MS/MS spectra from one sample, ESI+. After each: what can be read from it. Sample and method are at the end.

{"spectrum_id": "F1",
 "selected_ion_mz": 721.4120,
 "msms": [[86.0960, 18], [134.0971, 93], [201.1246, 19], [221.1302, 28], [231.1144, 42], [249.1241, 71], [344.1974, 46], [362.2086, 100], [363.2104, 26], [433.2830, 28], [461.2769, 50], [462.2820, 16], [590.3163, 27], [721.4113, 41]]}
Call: Best ion formula, uncertain: C35H57N6O10+. (p = 0.58). Retention 4.6 min.
Peaks:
  721.4113: C35H57N6O10+ (precursor)
  590.3163: C29H44N5O8+
  461.2769: C24H37N4O5+
  344.1974: C19H26N3O3+
  249.1241: C13H17N2O3+
  134.0971: C9H12N+
  86.0960: C5H12N+

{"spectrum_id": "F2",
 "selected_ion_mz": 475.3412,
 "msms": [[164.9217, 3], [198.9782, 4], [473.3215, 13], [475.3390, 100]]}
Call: Best ion formula, uncertain: C27H48NaO5+. Another ion of the same compound would help confirm this. Retention 5.9 min.

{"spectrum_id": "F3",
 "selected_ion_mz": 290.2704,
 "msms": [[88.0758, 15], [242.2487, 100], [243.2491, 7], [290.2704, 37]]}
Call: C16H36NO3+; most likely C16H35NO3 as [M+H]+. No structure assigned. Class: Organonitrogen compounds. (p = 0.81). Retention 5.5 min.
Possible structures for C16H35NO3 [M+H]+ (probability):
  N,N-bis(2-hydroxyethyl)dodecan-1-amine oxide, CCCCCCCCCCCC[N+]([O-])(CCO)CCO, p=0.46
  something else, p=0.54
Peaks:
  290.2704: C16H36NO3+ (precursor)
  242.2487: C15H32NO+ loss of CH4O2
  88.0758: C4H10NO+

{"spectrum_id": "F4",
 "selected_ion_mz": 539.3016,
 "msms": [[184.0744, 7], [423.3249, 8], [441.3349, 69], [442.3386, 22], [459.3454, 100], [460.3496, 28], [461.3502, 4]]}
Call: C27H48NaO7S+; most likely C27H48O7S as [M+Na]+. No structure assigned. Class: Steroids and steroid derivatives. (p = 0.87). Retention 6.3 min.
Peaks:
  459.3454: C27H48NaO4+ loss of SO3
  441.3349: C27H46NaO3+ loss of H2O4S
  423.3249: C24H48NaO2S+

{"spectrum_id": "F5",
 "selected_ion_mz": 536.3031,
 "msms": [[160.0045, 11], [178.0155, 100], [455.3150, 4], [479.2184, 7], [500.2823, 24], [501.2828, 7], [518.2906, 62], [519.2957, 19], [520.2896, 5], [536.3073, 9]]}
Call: The ion is C27H47NNaO6S+. Retention 6.1 min.

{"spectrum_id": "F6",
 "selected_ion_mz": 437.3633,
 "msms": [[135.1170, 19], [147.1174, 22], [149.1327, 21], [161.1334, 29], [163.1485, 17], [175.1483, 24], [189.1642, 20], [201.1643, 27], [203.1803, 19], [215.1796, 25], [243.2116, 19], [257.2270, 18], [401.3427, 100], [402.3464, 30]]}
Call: [M+H]+ of C27H48O4; a weak lead is CC(CCCC(CO)CO)C1CCC2C3C(O)CC4CC(O)CCC4(C)C3CCC12C or something close to it. Class: Steroids and steroid derivatives. (p = 0.52). Retention 6.5 min.
Possible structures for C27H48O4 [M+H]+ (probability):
  CC(CCCC(CO)CO)C1CCC2C3C(O)CC4CC(O)CCC4(C)C3CCC12C, p=0.26
  something else, p=0.74
Peaks:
  401.3427: C27H45O2+ loss of 2 H2O
  215.1796: C16H23+
  203.1803: C15H23+
  201.1643: C15H21+
  189.1642: C14H21+
  175.1483: C13H19+
  163.1485: C12H19+
  161.1334: C12H17+
  149.1327: C11H17+
  147.1174: C11H15+
  135.1170: C10H15+

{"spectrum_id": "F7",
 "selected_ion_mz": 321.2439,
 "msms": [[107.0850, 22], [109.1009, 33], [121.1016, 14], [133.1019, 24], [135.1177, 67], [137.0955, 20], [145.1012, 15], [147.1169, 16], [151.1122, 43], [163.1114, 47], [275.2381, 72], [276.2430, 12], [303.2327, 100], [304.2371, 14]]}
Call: [M+H]+ of C20H32O3; a weak lead is 12,15-Epoxy-13,14-dimethyloctadeca-12,14,16-trienoic acid, CC=Cc1oc(CCCCCCCCCCC(=O)O)c(C)c1C or something close to it. (p = 0.56). Retention 6.1 min.
Possible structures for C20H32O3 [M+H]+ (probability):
  12,15-Epoxy-13,14-dimethyloctadeca-12,14,16-trienoic acid, CC=Cc1oc(CCCCCCCCCCC(=O)O)c(C)c1C, p=0.56
  6-Oxocativic acid, CC1=CC(=O)C2C(C)(C)CCCC2(C)C1CCC(C)CC(=O)O, p=0.06
  something else, p=0.38
Peaks:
  303.2327: C20H31O2+ loss of H2O
  275.2381: C19H31O+ loss of CH2O2
  163.1114: C11H15O+
  151.1122: C10H15O+
  147.1169: C11H15+
  145.1012: C11H13+
  137.0955: C9H13O+
  135.1177: C10H15+
  133.1019: C10H13+
  121.1016: C9H13+
  109.1009: C8H13+
  107.0850: C8H11+

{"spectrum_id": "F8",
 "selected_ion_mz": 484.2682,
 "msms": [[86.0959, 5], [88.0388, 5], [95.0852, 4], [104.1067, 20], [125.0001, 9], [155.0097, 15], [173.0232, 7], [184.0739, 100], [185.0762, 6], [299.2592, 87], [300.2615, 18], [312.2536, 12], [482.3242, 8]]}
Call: Tentatively the lipid LPS 15:0 (C21H42NO9P, [M+H]+). (p = 0.58). Retention 6.4 min.
Peaks:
  312.2536: C18H34NO3+
  299.2592: C18H35O3+
  184.0739: C5H15NO4P+
  155.0097: C3H8O5P+
  125.0001: C2H6O4P+
  104.1067: C5H14NO+
  95.0852: C7H11+
  88.0388: C3H6NO2+
  86.0959: C5H12N+

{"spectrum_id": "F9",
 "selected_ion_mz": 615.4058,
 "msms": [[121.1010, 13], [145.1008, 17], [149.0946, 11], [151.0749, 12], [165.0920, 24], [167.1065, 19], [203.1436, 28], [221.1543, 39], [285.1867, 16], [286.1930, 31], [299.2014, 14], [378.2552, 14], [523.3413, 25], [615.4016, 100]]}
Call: Best ion formula, uncertain: C40H55O5+. (p = 0.56). Retention 5.6 min.
Peaks:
  615.4016: C40H55O5+ (precursor)
  523.3413: C33H47O5+ loss of C7H8
  378.2552: C26H34O2+•
  299.2014: C20H27O2+
  286.1930: C19H26O2+•
  221.1543: C14H21O2+
  203.1436: C14H19O+
  167.1065: C10H15O2+
  151.0749: C9H11O2+
  145.1008: C11H13+
  121.1010: C9H13+

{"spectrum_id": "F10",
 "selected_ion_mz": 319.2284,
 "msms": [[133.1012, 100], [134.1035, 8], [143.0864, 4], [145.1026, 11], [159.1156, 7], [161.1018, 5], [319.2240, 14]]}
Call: Best ion formula, uncertain: C20H31O3+. Another ion of the same compound would help confirm this. (p = 0.88). Retention 5.2 min.
Peaks:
  319.2240: C20H31O3+ (precursor)
  143.0864: C11H11+
  133.1012: C10H13+

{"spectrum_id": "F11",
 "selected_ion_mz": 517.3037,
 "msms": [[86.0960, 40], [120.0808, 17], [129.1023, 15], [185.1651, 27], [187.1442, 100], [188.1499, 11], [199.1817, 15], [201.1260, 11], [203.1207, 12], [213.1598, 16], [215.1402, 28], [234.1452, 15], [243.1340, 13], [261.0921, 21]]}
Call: Best ion formula, uncertain: C26H46NO7S+. The selected precursor is its M+1 isotope peak. Retention 4.4 min.

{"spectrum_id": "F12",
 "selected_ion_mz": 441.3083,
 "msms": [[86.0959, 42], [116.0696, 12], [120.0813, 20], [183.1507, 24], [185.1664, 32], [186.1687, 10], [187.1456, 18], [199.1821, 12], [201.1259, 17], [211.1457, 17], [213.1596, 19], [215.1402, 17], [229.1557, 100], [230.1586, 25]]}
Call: C22H41N4O5+; most likely C22H40N4O5 as [M+H]+. No structure assigned. This scan alone may not settle the call. (p = 0.92). Retention 4.2 min.
Peaks:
  229.1557: C11H21N2O3+
  213.1596: C11H21N2O2+
  201.1259: C12H15N3+•
  120.0813: C8H10N+
  86.0959: C5H12N+

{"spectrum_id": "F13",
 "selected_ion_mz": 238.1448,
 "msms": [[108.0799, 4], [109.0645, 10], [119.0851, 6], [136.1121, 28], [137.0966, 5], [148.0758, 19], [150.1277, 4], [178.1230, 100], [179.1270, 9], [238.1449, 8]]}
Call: C13H20NO3+; most likely C13H19NO3 as [M+H]+. No structure assigned. (p = 0.86). Retention 5.7 min.
Peaks:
  238.1449: C13H20NO3+ (precursor)
  178.1230: C11H16NO+ loss of C2H4O2
  150.1277: C10H16N+ loss of C3H4O3
  148.0758: C9H10NO+ loss of C4H10O2
  137.0966: C9H13O+
  136.1121: C9H14N+
  119.0851: C9H11+
  109.0645: C7H9O+
  108.0799: C7H10N+

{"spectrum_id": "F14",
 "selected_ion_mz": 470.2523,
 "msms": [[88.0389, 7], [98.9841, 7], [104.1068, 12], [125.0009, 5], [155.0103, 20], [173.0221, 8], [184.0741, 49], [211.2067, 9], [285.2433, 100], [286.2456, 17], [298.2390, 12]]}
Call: Tentatively the lipid LPS 14:0 (C20H40NO9P, [M+H]+). (p = 0.60). Retention 6.2 min.
Peaks:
  298.2390: C17H32NO3+
  285.2433: C17H33O3+
  184.0741: C5H15NO4P+
  155.0103: C3H8O5P+
  104.1068: C5H14NO+
  98.9841: H4O4P+
  88.0389: C3H6NO2+

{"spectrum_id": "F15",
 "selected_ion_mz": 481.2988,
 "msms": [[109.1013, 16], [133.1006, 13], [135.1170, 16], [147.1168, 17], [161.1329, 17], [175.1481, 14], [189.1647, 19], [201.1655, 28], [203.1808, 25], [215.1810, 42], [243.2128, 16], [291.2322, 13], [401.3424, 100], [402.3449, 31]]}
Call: Best ion formula, uncertain: C27H45O5S+. Another ion of the same compound would help confirm this. (p = 0.62). Retention 6.2 min.
Peaks:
  401.3424: C27H45O2+ loss of SO3
  291.2322: C19H31O2+
  189.1647: C14H21+
  175.1481: C13H19+
  161.1329: C12H17+
  147.1168: C11H15+
  135.1170: C10H15+
  133.1006: C10H13+
  109.1013: C8H13+

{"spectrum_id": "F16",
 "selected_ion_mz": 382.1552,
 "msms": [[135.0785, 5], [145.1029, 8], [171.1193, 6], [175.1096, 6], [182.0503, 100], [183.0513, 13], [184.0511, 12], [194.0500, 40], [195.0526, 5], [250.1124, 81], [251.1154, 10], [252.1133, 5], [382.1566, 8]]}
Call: Likely CSc1nc(NCC=C(C)C)c2ncn(C3OC(CO)C(O)C3O)c2n1 (C16H23N5O4S, [M+H]+). (p = 0.74). Retention 5.2 min.
Possible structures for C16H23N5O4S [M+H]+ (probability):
  CSc1nc(NCC=C(C)C)c2ncn(C3OC(CO)C(O)C3O)c2n1, p=0.74
  something else, p=0.26
Peaks:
  382.1566: C16H24N5O4S+ (precursor)
  250.1124: C11H16N5S+
  194.0500: C7H8N5S+
  184.0511: C10H6N3O+
  182.0503: C6H8N5S+
  171.1193: C10H19S+

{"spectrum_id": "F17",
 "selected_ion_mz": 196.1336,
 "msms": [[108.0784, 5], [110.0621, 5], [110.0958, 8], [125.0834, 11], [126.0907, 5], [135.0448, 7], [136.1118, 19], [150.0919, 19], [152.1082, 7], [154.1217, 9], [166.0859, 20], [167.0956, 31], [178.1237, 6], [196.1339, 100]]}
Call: The ion is C11H18NO2+. (p = 0.99). Retention 4.4 min.
Peaks:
  196.1339: C11H18NO2+ (precursor)
  166.0859: C9H12NO2+ loss of C2H6
  154.1217: C9H16NO+ loss of C2H2O
  150.0919: C9H12NO+ loss of C2H6O
  136.1118: C9H14N+ loss of C2H4O2
  126.0907: C7H12NO+ loss of C4H6O
  110.0958: C7H12N+ loss of C4H6O2

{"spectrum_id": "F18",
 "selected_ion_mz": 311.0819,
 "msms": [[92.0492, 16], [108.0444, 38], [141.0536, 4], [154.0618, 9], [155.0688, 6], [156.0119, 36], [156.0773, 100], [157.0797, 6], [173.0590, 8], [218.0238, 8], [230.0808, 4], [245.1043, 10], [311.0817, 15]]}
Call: Likely Sulfadimethoxine, COc1cc(NS(=O)(=O)c2ccc(N)cc2)nc(OC)n1 (C12H14N4O4S, [M+H]+). (p = 0.79). Retention 4.9 min.
Possible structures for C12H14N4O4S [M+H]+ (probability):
  Sulfadimethoxine, COc1cc(NS(=O)(=O)c2ccc(N)cc2)nc(OC)n1, p=0.79
  sulphamoprine, COc1cc(OC)nc(NS(=O)(=O)c2ccc(N)cc2)n1, p=0.09
  Sulfadoxine, COc1ncnc(NS(=O)(=O)c2ccc(N)cc2)c1OC, p=0.05
  something else, p=0.07
Peaks:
  311.0817: C12H15N4O4S+ (precursor)
  245.1043: C12H13N4O2+ loss of H2O2S
  218.0238: C6H8N3O4S+ loss of C6H7N
  156.0773: C6H10N3O2+
  156.0119: C6H6NO2S+
  154.0618: C6H8N3O2+
  108.0444: C6H6NO+
  92.0492: C6H6N+

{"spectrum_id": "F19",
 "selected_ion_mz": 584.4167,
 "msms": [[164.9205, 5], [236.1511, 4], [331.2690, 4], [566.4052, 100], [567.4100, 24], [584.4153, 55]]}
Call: C32H58NO8+; most likely C32H57NO8 as [M+H]+. No structure assigned. (p = 0.74). Retention 5.6 min.
Peaks:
  584.4153: C32H58NO8+ (precursor)
  566.4052: C32H56NO7+ loss of H2O

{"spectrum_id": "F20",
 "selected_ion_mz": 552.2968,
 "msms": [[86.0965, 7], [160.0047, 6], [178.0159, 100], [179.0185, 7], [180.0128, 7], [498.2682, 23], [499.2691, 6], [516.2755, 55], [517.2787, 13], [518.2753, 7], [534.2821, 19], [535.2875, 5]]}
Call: C27H47NNaO7S+; most likely C27H47NO7S as [M+Na]+. No structure assigned. Another ion of the same compound would help confirm this. (p = 0.81). Retention 5.4 min.
Peaks:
  178.0159: C5H8NO4S+
  160.0047: C3H7NNaO3S+
  86.0965: C5H12N+

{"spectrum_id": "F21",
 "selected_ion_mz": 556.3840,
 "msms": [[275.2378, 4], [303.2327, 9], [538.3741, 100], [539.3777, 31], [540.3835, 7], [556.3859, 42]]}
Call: Best ion formula, uncertain: C30H54NO8+. (p = 0.69). Retention 5.1 min.
Peaks:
  556.3859: C30H54NO8+ (precursor)
  538.3741: C30H52NO7+ loss of H2O
  303.2327: C20H31O2+
  275.2378: C19H31O+

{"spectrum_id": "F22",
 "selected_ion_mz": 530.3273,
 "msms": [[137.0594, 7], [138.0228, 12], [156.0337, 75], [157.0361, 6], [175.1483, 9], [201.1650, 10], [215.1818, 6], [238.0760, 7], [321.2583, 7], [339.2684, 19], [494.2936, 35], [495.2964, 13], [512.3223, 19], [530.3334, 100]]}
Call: No formula scored well. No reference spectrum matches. Retention 5.0 min.

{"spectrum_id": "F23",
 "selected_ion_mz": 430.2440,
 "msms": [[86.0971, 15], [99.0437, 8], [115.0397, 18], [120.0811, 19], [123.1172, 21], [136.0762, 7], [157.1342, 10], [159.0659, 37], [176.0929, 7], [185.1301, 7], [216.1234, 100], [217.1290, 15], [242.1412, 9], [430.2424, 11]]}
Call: Likely COC(=O)CCC(=O)OCCN1C(C)(C)CC(OC(=O)CCC(=O)OC)CC1(C)C (C21H35NO8, [M+H]+). (p = 0.75). Retention 4.3 min.
Possible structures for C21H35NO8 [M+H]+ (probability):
  COC(=O)CCC(=O)OCCN1C(C)(C)CC(OC(=O)CCC(=O)OC)CC1(C)C, p=0.75
  something else, p=0.25
Peaks:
  430.2424: C21H36NO8+ (precursor)
  216.1234: C10H18NO4+
  159.0659: C7H11O4+
  136.0762: C8H10NO+
  123.1172: C9H15+
  120.0811: C8H10N+
  115.0397: C5H7O3+
  99.0437: C5H7O2+
  86.0971: C5H12N+

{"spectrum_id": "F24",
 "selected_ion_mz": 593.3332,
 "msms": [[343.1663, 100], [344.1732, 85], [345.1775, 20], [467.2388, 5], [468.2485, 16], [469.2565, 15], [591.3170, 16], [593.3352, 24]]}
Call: C33H45N4O6+; most likely C33H44N4O6 as [M+H]+. No structure assigned. Class: Tetrapyrroles and derivatives. (p = 0.87). Retention 4.7 min.
Possible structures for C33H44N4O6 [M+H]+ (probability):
  CCC1=C(C)C(=O)NC1CC1=NC(=Cc2[nH]c(CC3NC(=O)C(CC)C3C)c(C)c2CCC(=O)O)C(CCC(=O)O)=C1C (in silico), p=0.12
  CCC=C(C)C(Cc1[nH]c(C=C2N=C(CC3NC(=O)C(C)=C3CC)C(C)=C2CCC(=O)O)c(CCC(=O)O)c1C)NC=O, p=0.04
  something else, p=0.84
Peaks:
  593.3352: C33H45N4O6+ (precursor)
  468.2485: C26H34N3O5+
  344.1732: C19H24N2O4+•
  343.1663: C19H23N2O4+

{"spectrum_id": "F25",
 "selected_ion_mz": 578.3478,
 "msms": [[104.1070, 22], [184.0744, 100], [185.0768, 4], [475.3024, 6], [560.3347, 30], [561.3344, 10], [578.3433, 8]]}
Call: Best ion formula, uncertain: C28H53NO9P+. Another ion of the same compound would help confirm this. Retention 5.2 min.

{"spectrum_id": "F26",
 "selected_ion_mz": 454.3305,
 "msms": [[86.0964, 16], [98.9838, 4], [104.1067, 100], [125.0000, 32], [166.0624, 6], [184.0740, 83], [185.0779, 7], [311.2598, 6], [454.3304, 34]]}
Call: Probably LPC O-14:0, C22H48NO6P, as [M+H]+. (p = 0.80). Retention 6.3 min.
Peaks:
  454.3304: C22H49NO6P+ (precursor)
  184.0740: C5H15NO4P+
  166.0624: C5H13NO3P+
  125.0000: C2H6O4P+
  104.1067: C5H14NO+
  98.9838: H4O4P+
  86.0964: C5H12N+

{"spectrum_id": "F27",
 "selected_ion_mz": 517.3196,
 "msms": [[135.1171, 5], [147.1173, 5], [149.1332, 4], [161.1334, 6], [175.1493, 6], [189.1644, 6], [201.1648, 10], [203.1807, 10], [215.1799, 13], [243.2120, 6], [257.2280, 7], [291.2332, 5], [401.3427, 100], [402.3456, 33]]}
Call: C27H49O7S+; most likely C27H48O7S as [M+H]+. No structure assigned. Retention 6.3 min.

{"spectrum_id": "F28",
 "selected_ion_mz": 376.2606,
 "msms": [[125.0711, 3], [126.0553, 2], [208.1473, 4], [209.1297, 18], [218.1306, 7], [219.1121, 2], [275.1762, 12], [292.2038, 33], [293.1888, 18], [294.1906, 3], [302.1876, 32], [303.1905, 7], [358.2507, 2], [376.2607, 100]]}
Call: Likely CC(C)(C)C(=O)Nc1cc(NC(=O)C(C)(C)C)cc(NC(=O)C(C)(C)C)c1 (C21H33N3O3, [M+H]+). Class: Benzene and substituted derivatives. (p = 0.71). Retention 6.2 min.
Possible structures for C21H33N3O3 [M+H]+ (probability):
  CC(C)(C)C(=O)Nc1cc(NC(=O)C(C)(C)C)cc(NC(=O)C(C)(C)C)c1, p=0.71
  something else, p=0.29
Peaks:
  376.2607: C21H34N3O3+ (precursor)
  292.2038: C18H28O3+•
  275.1762: C16H23N2O2+
  219.1121: C12H15N2O2+
  218.1306: C14H18O2+•
  126.0553: C6H8NO2+
  125.0711: C6H9N2O+

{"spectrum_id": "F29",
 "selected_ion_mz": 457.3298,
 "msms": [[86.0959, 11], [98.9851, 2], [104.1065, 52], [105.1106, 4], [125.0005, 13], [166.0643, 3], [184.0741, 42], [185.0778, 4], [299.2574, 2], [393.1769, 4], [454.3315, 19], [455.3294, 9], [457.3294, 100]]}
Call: By mass alone: 104.1065 C5H14NO+, 86.0959 C5H12N+. Possible markers: 104.1065 (choline). No formula scored well. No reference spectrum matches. Retention 6.3 min.

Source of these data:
Source: Kyphosus sandwicensis
Mass spectrometer: maXis
Preparation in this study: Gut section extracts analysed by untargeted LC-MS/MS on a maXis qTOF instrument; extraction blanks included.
Material: hindgut
Setting: farmed
Treatment: Sargassum diet
Study: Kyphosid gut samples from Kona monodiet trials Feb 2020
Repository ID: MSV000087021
